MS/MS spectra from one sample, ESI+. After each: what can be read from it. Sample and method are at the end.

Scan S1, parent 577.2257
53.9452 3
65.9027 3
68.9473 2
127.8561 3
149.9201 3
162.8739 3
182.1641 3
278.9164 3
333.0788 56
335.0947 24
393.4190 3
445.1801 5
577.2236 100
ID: Best ion formula, uncertain: C27H38NaO12+. (p = 0.80). Elutes at 5.7 min.
Assigned peaks: m/z 333.0788 C11H18NaO10+ | m/z 335.0947 C11H20NaO10+ | m/z 577.2236 C27H38NaO12+ precursor
Structure candidates for C27H38O12 [M+Na]+, most likely first: Ssioriside, COc1cc(CC(CO)C(COC2OCC(O)C(O)C2O)Cc2cc(OC)c(O)c(OC)c2)cc(OC)c1O: 0.16 | not listed: 0.84

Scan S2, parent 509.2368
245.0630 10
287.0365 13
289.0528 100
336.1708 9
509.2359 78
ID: Best ion formula, uncertain: C24H38NaO10+. This scan alone may not settle the call. (p = 0.76). Elutes at 5.7 min.
Assigned peaks: m/z 245.0630 C8H14NaO7+ | m/z 289.0528 C9H14NaO9+ | m/z 509.2359 C24H38NaO10+ precursor

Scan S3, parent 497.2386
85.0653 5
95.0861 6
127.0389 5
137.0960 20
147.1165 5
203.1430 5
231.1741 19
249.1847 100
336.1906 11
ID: Best ion formula, uncertain: C25H37O10+. (p = 0.86). Elutes at 5.9 min.
Assigned peaks: m/z 85.0653 C5H9O+ | m/z 95.0861 C7H11+ | m/z 127.0389 C6H7O3+ | m/z 137.0960 C9H13O+ | m/z 147.1165 C11H15+ | m/z 203.1430 C14H19O+ | m/z 231.1741 C16H23O+ | m/z 249.1847 C16H25O2+

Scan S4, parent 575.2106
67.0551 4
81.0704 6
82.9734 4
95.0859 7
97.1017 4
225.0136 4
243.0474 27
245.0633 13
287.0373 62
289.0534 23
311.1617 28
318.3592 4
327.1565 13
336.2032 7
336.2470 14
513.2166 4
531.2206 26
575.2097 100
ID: C27H36NaO12+; most likely C27H36O12 as [M+Na]+. No structure assigned. (p = 0.85). Elutes at 6.0 min.
Assigned peaks: m/z 67.0551 C5H7+ | m/z 81.0704 C6H9+ | m/z 82.9734 CNaO3+ | m/z 95.0859 C7H11+ | m/z 97.1017 C7H13+ | m/z 243.0474 C8H12NaO7+ | m/z 245.0633 C8H14NaO7+ | m/z 287.0373 C9H12NaO9+ | m/z 289.0534 C9H14NaO9+ | m/z 311.1617 C18H24NaO3+ | m/z 327.1565 C18H24NaO4+ | m/z 531.2206 C26H36NaO10+ loss of CO2 | m/z 575.2097 C27H36NaO12+ precursor

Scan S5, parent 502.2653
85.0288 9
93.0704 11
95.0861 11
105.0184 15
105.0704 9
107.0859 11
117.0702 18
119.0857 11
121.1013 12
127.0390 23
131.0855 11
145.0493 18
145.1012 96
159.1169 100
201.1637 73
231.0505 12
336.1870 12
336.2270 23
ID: C24H40NO10+; most likely C24H36O10 as [M+NH4]+. No structure assigned. Class: Prenol lipids. (p = 0.79). Elutes at 6.0 min.
Assigned peaks: m/z 85.0288 C4H5O2+ | m/z 93.0704 C7H9+ | m/z 95.0861 C7H11+ | m/z 105.0184 C3H5O4+ | m/z 105.0704 C8H9+ | m/z 107.0859 C8H11+ | m/z 117.0702 C9H9+ | m/z 119.0857 C9H11+ | m/z 121.1013 C9H13+ | m/z 127.0390 C6H7O3+ | m/z 131.0855 C10H11+ | m/z 145.0493 C6H9O4+ | m/z 145.1012 C11H13+ | m/z 159.1169 C12H15+ | m/z 201.1637 C15H21+ | m/z 231.0505 C9H11O7+

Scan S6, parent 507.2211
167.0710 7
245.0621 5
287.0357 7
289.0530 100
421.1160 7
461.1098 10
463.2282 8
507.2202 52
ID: C24H36NaO10+; most likely C24H36O10 as [M+Na]+. No structure assigned. Class: Prenol lipids. This scan alone may not settle the call. (p = 0.91). Elutes at 6.0 min.
Assigned peaks: m/z 167.0710 C9H11O3+ | m/z 289.0530 C9H14NaO9+ | m/z 507.2202 C24H36NaO10+ precursor

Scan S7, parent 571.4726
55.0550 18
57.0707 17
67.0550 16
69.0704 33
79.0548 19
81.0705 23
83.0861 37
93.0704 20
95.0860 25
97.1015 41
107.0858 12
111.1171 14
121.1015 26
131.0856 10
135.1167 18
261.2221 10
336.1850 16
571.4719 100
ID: Best ion formula, uncertain: C37H63O4+. Elutes at 6.1 min.
Assigned peaks: m/z 55.0550 C4H7+ | m/z 57.0707 C4H9+ | m/z 67.0550 C5H7+ | m/z 69.0704 C5H9+ | m/z 79.0548 C6H7+ | m/z 81.0705 C6H9+ | m/z 83.0861 C6H11+ | m/z 93.0704 C7H9+ | m/z 95.0860 C7H11+ | m/z 97.1015 C7H13+ | m/z 107.0858 C8H11+ | m/z 111.1171 C8H15+ | m/z 121.1015 C9H13+ | m/z 131.0856 C10H11+ | m/z 135.1167 C10H15+ | m/z 261.2221 C18H29O+ | m/z 571.4719 C37H63O4+ precursor

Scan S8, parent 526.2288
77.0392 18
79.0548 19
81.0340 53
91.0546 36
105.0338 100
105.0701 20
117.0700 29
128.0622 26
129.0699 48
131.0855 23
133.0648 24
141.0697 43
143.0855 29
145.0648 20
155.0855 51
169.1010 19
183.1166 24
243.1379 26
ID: C25H36NO11+; most likely C25H32O11 as [M+NH4]+. No structure assigned. This ion alone may not settle the call. (p = 0.86). Elutes at 6.2 min.
Assigned peaks: m/z 77.0392 C6H5+ | m/z 79.0548 C6H7+ | m/z 81.0340 C5H5O+ | m/z 91.0546 C7H7+ | m/z 105.0338 C7H5O+ | m/z 105.0701 C8H9+ | m/z 117.0700 C9H9+ | m/z 128.0622 C10H8+• | m/z 129.0699 C10H9+ | m/z 131.0855 C10H11+ | m/z 133.0648 C9H9O+ | m/z 141.0697 C11H9+ | m/z 143.0855 C11H11+ | m/z 145.0648 C10H9O+ | m/z 155.0855 C12H11+ | m/z 169.1010 C13H13+ | m/z 183.1166 C14H15+ | m/z 243.1379 C16H19O2+

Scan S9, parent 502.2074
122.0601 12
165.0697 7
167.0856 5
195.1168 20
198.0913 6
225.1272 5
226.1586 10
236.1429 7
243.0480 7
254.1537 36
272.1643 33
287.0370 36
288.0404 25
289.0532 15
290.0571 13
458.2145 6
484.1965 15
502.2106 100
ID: Composition C26H32NO9+; not identified further. This ion alone may not settle the call. (p = 0.96). Elutes at 6.3 min.
Assigned peaks: m/z 122.0601 C7H8NO+ | m/z 165.0697 C13H9+ | m/z 167.0856 C13H11+ | m/z 195.1168 C15H15+ | m/z 198.0913 C13H12NO+ | m/z 225.1272 C16H17O+ | m/z 226.1586 C16H20N+ | m/z 236.1429 C17H18N+ | m/z 254.1537 C17H20NO+ | m/z 272.1643 C17H22NO2+ | m/z 484.1965 C26H30NO8+ loss of H2O | m/z 502.2106 C26H32NO9+ precursor

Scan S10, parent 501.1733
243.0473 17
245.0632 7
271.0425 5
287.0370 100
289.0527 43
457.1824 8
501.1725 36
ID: C24H30NaO10+; most likely C24H30O10 as [M+Na]+. No structure assigned. (p = 0.80). Elutes at 6.3 min.
Assigned peaks: m/z 243.0473 C8H12NaO7+ | m/z 245.0632 C8H14NaO7+ | m/z 271.0425 C9H12NaO8+ | m/z 287.0370 C9H12NaO9+ | m/z 289.0527 C9H14NaO9+ | m/z 457.1824 C23H30NaO8+ loss of CO2 | m/z 501.1725 C24H30NaO10+ precursor

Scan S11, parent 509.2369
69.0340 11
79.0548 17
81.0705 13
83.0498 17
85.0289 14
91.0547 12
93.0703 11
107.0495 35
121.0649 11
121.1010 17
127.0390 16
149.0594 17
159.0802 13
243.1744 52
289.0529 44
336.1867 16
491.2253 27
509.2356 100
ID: Tentative formulas, best first: C24H38NaO10+ (score 0.44, explains 92%). Small ions: 121.1010 C9H13+, 107.0495 C7H7O+, 93.0703 C7H9+, 91.0547 C7H7+, 85.0289 C4H5O2+, 83.0498 C5H7O+, 81.0705 C6H9+, 79.0548 C6H7+, 69.0340 C4H5O+. Elutes at 6.3 min.

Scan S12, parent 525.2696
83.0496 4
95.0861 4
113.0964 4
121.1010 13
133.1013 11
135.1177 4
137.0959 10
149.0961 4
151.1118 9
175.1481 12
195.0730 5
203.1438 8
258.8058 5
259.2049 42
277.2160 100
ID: Best ion formula, uncertain: C27H41O10+. The call may need more than this one scan. (p = 0.60). Elutes at 6.5 min.
Assigned peaks: m/z 83.0496 C5H7O+ | m/z 95.0861 C7H11+ | m/z 113.0964 C7H13O+ | m/z 121.1010 C9H13+ | m/z 133.1013 C10H13+ | m/z 135.1177 C10H15+ | m/z 137.0959 C9H13O+ | m/z 149.0961 C10H13O+ | m/z 151.1118 C10H15O+ | m/z 175.1481 C13H19+ | m/z 203.1438 C14H19O+ | m/z 259.2049 C18H27O+ | m/z 277.2160 C18H29O2+

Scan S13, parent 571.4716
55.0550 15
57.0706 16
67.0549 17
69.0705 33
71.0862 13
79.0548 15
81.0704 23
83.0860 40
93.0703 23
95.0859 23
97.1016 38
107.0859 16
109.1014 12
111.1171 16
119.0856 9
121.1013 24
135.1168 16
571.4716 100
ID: Best ion formula, uncertain: C35H64NaO4+. This ion alone may not settle the call. (p = 0.89). Elutes at 7.3 min.
Assigned peaks: m/z 55.0550 C4H7+ | m/z 57.0706 C4H9+ | m/z 67.0549 C5H7+ | m/z 69.0705 C5H9+ | m/z 71.0862 C5H11+ | m/z 79.0548 C6H7+ | m/z 81.0704 C6H9+ | m/z 83.0860 C6H11+ | m/z 93.0703 C7H9+ | m/z 95.0859 C7H11+ | m/z 97.1016 C7H13+ | m/z 107.0859 C8H11+ | m/z 109.1014 C8H13+ | m/z 111.1171 C8H15+ | m/z 119.0856 C9H11+ | m/z 121.1013 C9H13+ | m/z 135.1168 C10H15+ | m/z 571.4716 C35H64NaO4+ precursor

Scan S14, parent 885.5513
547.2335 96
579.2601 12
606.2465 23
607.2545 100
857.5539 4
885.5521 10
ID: [M+H]+ of C55H72N4O6; a weak lead is Pheophytin-b, C=Cc1c(C)c2cc3nc(c4c5[nH]c(cc6nc(cc1[nH]2)C(C=O)=C6CC)c(C)c5C(=O)C4C(=O)OC)C(CCC(=O)OCC=C(C)CCCC(C)CCCC(C)CCCC(C)C)C3C or something close to it. Class: Tetrapyrroles and derivatives. (p = 0.67). Elutes at 7.4 min.
Assigned peaks: m/z 547.2335 C33H31N4O4+ | m/z 579.2601 C34H35N4O5+ | m/z 606.2465 C35H34N4O6+• | m/z 607.2545 C35H35N4O6+ | m/z 885.5521 C55H73N4O6+ precursor
Structure candidates for C55H72N4O6 [M+H]+, most likely first: Pheophytin-b, C=Cc1c(C)c2cc3nc(c4c5[nH]c(cc6nc(cc1[nH]2)C(C=O)=C6CC)c(C)c5C(=O)C4C(=O)OC)C(CCC(=O)OCC=C(C)CCCC(C)CCCC(C)CCCC(C)C)C3C: 0.67 | not listed: 0.33

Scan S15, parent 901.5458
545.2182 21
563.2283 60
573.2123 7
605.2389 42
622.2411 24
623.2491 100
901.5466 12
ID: [M+H]+ of C55H72N4O7; a weak lead is C=CC1=C(C)C2=NC1=CC1=NC(=C(CC)C1=CO)C=c1[nH]c3c(c1C)C(=O)C(O)(C(=O)OC)C=3C1=NC(=C2)C(C)C1CCC(=O)OCC=C(C)CCCC(C)CCCC(C)CCCC(C)C or something close to it. (p = 0.50). Elutes at 7.7 min.
Assigned peaks: m/z 545.2182 C33H29N4O4+ | m/z 563.2283 C33H31N4O5+ | m/z 573.2123 C34H29N4O5+ | m/z 605.2389 C35H33N4O6+ | m/z 622.2411 C35H34N4O7+• | m/z 623.2491 C35H35N4O7+ | m/z 901.5466 C55H73N4O7+ precursor
Structure candidates for C55H72N4O7 [M+H]+, most likely first: C=CC1=C(C)C2=NC1=CC1=NC(=C(CC)C1=CO)C=c1[nH]c3c(c1C)C(=O)C(O)(C(=O)OC)C=3C1=NC(=C2)C(C)C1CCC(=O)OCC=C(C)CCCC(C)CCCC(C)CCCC(C)C: 0.50 | not listed: 0.50

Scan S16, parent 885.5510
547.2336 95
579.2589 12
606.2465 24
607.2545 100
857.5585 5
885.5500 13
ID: [M+H]+ of C55H72N4O6; a weak lead is Pheophytin-b, C=Cc1c(C)c2cc3nc(c4c5[nH]c(cc6nc(cc1[nH]2)C(C=O)=C6CC)c(C)c5C(=O)C4C(=O)OC)C(CCC(=O)OCC=C(C)CCCC(C)CCCC(C)CCCC(C)C)C3C or something close to it. Class: Tetrapyrroles and derivatives. (p = 0.67). Elutes at 8.3 min.
Assigned peaks: m/z 547.2336 C33H31N4O4+ | m/z 579.2589 C34H35N4O5+ | m/z 606.2465 C35H34N4O6+• | m/z 607.2545 C35H35N4O6+ | m/z 857.5585 C54H73N4O5+ loss of CO | m/z 885.5500 C55H73N4O6+ precursor
Structure candidates for C55H72N4O6 [M+H]+, most likely first: Pheophytin-b, C=Cc1c(C)c2cc3nc(c4c5[nH]c(cc6nc(cc1[nH]2)C(C=O)=C6CC)c(C)c5C(=O)C4C(=O)OC)C(CCC(=O)OCC=C(C)CCCC(C)CCCC(C)CCCC(C)C)C3C: 0.67 | not listed: 0.33

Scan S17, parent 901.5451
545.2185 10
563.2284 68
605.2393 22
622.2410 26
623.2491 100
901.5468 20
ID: [M+H]+ of C55H72N4O7; a weak lead is C=CC1=C(C)C2=NC1=CC1=NC(=C(CC)C1=CO)C=c1[nH]c3c(c1C)C(=O)C(O)(C(=O)OC)C=3C1=NC(=C2)C(C)C1CCC(=O)OCC=C(C)CCCC(C)CCCC(C)CCCC(C)C or something close to it. (p = 0.51). Elutes at 8.4 min.
Assigned peaks: m/z 545.2185 C33H29N4O4+ | m/z 563.2284 C33H31N4O5+ | m/z 605.2393 C35H33N4O6+ | m/z 622.2410 C35H34N4O7+• | m/z 623.2491 C35H35N4O7+ | m/z 901.5468 C55H73N4O7+ precursor
Structure candidates for C55H72N4O7 [M+H]+, most likely first: C=CC1=C(C)C2=NC1=CC1=NC(=C(CC)C1=CO)C=c1[nH]c3c(c1C)C(=O)C(O)(C(=O)OC)C=3C1=NC(=C2)C(C)C1CCC(=O)OCC=C(C)CCCC(C)CCCC(C)CCCC(C)C: 0.51 | not listed: 0.49

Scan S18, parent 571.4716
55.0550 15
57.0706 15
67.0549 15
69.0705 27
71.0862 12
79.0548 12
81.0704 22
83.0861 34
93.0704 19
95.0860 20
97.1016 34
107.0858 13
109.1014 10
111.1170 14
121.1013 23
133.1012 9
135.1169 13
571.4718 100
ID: Best ion formula, uncertain: C37H63O4+. Elutes at 8.4 min.
Assigned peaks: m/z 55.0550 C4H7+ | m/z 57.0706 C4H9+ | m/z 67.0549 C5H7+ | m/z 69.0705 C5H9+ | m/z 71.0862 C5H11+ | m/z 79.0548 C6H7+ | m/z 81.0704 C6H9+ | m/z 83.0861 C6H11+ | m/z 93.0704 C7H9+ | m/z 95.0860 C7H11+ | m/z 97.1016 C7H13+ | m/z 107.0858 C8H11+ | m/z 109.1014 C8H13+ | m/z 111.1170 C8H15+ | m/z 121.1013 C9H13+ | m/z 133.1012 C10H13+ | m/z 135.1169 C10H15+ | m/z 571.4718 C37H63O4+ precursor

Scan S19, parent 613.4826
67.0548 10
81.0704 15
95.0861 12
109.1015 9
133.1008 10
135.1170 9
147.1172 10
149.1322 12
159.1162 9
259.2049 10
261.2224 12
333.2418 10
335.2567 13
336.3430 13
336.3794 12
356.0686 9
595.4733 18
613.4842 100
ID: C39H65O5+; most likely C39H64O5 as [M+H]+. No structure assigned. (p = 0.84). Elutes at 8.8 min.
Assigned peaks: m/z 67.0548 C5H7+ | m/z 81.0704 C6H9+ | m/z 95.0861 C7H11+ | m/z 109.1015 C8H13+ | m/z 133.1008 C10H13+ | m/z 135.1170 C10H15+ | m/z 147.1172 C11H15+ | m/z 149.1322 C11H17+ | m/z 259.2049 C18H27O+ | m/z 261.2224 C18H29O+ | m/z 333.2418 C21H33O3+ | m/z 595.4733 C39H63O4+ loss of H2O | m/z 613.4842 C39H65O5+ precursor

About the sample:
Source: Helianthus tuberosus
MS platform: Orbitrap Fusion
Setting: botanical garden, adult live plants
Material: stem
Dataset: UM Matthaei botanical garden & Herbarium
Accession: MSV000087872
